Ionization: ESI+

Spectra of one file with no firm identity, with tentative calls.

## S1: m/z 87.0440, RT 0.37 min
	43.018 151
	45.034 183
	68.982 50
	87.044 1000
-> Composition C4H7O2+; not identified further.
Annotated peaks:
43.018: C2H3O+ (loss of C2H4O)
45.034: C2H5O+ (loss of C2H2O)
87.044: C4H7O2+ precursor
Candidates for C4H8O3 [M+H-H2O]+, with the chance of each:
3-hydroxybutyric acid, CC(O)CC(=O)O, p=22%
other, p=78%

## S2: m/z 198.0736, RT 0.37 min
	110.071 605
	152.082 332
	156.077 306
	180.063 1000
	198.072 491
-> Ion C7H13NNaO4+, likely [M+Na]+ of C7H13NO4; structure open.

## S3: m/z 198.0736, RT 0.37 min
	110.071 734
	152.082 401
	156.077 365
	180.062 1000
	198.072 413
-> Ion C7H13NNaO4+, likely [M+Na]+ of C7H13NO4; structure open.

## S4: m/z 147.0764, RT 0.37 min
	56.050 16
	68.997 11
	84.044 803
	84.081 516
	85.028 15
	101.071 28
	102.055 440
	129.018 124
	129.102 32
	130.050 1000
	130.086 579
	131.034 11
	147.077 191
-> [M+H]+ of C5H10N2O3, probably Glutamine, NC(=O)CCC(N)C(=O)O. Class: Carboxylic acids and derivatives.
Annotated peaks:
84.044: C4H6NO+ (loss of CH5NO2)
102.055: C4H8NO2+ (loss of CH3NO)
130.050: C5H8NO3+ (loss of NH3)
147.077: C5H11N2O3+ precursor
Candidates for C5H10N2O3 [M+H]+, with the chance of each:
Glutamine, NC(=O)CCC(N)C(=O)O, p=88%
other, p=12%

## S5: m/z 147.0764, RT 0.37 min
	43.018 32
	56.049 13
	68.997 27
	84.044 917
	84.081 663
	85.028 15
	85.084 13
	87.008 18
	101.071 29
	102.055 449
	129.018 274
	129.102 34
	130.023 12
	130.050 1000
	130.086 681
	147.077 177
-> [M+H]+ of C5H10N2O3, probably Glutamine, NC(=O)CCC(N)C(=O)O. Class: Carboxylic acids and derivatives.
Annotated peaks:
84.044: C4H6NO+ (loss of CH5NO2)
102.055: C4H8NO2+ (loss of CH3NO)
130.050: C5H8NO3+ (loss of NH3)
147.077: C5H11N2O3+ precursor
Candidates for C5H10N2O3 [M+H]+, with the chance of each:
Glutamine, NC(=O)CCC(N)C(=O)O, p=88%
other, p=12%

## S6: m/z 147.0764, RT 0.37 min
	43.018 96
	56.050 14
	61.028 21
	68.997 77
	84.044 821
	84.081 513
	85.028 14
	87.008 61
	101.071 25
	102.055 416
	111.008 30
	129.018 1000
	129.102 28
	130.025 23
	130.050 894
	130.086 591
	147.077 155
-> [M+H]+ of C5H10N2O3, probably Glutamine, NC(=O)CCC(N)C(=O)O. Class: Carboxylic acids and derivatives.
Annotated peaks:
43.018: C2H3O+
68.997: C3HO2+ (loss of C2H10N2O)
84.044: C4H6NO+ (loss of CH5NO2)
87.008: C3H3O3+ (loss of C2H8N2)
102.055: C4H8NO2+ (loss of CH3NO)
130.050: C5H8NO3+ (loss of NH3)
147.077: C5H11N2O3+ precursor
Candidates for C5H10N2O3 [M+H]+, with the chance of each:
Glutamine, NC(=O)CCC(N)C(=O)O, p=80%
[(1R)-1,4-diamino-4-oxobutyl] formate, NC(=O)CCC(N)OC=O, p=4%
other, p=16%

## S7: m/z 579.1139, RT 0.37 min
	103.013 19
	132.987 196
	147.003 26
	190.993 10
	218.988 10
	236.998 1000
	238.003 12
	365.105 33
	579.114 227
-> Candidate ion formulas, none certain: C19H32O16PS+, score 0.84.

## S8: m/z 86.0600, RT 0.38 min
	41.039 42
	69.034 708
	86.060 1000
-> Composition C4H8NO+; not identified further. This scan alone may not settle the call.
Annotated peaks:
41.039: C3H5+ (loss of CH3NO)
69.034: C4H5O+ (loss of NH3)
86.060: C4H8NO+ precursor

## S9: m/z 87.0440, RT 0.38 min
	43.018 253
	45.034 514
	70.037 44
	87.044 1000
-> Composition C4H7O2+; not identified further.
Annotated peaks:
43.018: C2H3O+ (loss of C2H4O)
45.034: C2H5O+ (loss of C2H2O)
87.044: C4H7O2+ precursor
Candidates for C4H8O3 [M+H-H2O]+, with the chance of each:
3-hydroxybutyric acid, CC(O)CC(=O)O, p=22%
other, p=78%

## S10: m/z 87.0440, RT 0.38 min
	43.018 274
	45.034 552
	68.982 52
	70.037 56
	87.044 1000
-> Composition C4H7O2+; not identified further.
Annotated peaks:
43.018: C2H3O+ (loss of C2H4O)
45.034: C2H5O+ (loss of C2H2O)
87.044: C4H7O2+ precursor
Candidates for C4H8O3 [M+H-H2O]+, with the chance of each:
3-hydroxybutyric acid, CC(O)CC(=O)O, p=22%
other, p=78%

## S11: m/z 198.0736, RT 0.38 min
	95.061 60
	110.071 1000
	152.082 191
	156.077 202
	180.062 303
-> Ion C7H13NNaO4+, likely [M+Na]+ of C7H13NO4; structure open.

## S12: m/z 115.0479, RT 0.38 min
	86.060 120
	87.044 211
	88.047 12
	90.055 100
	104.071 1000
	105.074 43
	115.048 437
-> No annotation.

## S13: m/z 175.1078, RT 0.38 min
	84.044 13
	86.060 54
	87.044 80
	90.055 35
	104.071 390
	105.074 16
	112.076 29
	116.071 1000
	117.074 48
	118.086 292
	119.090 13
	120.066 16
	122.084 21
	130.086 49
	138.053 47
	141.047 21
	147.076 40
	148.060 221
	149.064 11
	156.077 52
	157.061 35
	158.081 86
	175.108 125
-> Ion C7H15N2O3+, likely [M+H]+ of C7H14N2O3; structure open. Class: Carboxylic acids and derivatives.
Annotated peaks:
86.060: C4H8NO+ (loss of C3H7NO2)
87.044: C4H7O2+ (loss of C3H8N2O)
104.071: C4H10NO2+ (loss of C3H5NO)
116.071: C5H10NO2+ (loss of C2H5NO)
118.086: C5H12NO2+ (loss of C2H3NO)
130.086: C6H12NO2+ (loss of CH3NO)
158.081: C7H12NO3+ (loss of NH3)
175.108: C7H15N2O3+ precursor

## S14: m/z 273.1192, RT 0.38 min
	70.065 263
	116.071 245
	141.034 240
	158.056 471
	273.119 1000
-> Best ion formula, uncertain: C10H17N4O5+. Class: Carboxylic acids and derivatives.
Annotated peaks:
70.065: C4H8N+
116.071: C5H10NO2+
158.056: C5H8N3O3+
273.119: C10H17N4O5+ precursor
Candidates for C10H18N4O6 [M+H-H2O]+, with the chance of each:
Argininosuccinic acid, N=C(NCCCC(N)C(=O)O)NC(CC(=O)O)C(=O)O, p=27%
other, p=73%

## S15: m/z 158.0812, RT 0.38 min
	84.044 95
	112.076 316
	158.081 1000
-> Ion C7H12NO3+, likely [M+H]+ of C7H11NO3; structure open. This scan alone may not settle the call.
Annotated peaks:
84.044: C4H6NO+ (loss of C3H6O2)
112.076: C6H10NO+ (loss of CH2O2)
158.081: C7H12NO3+ precursor
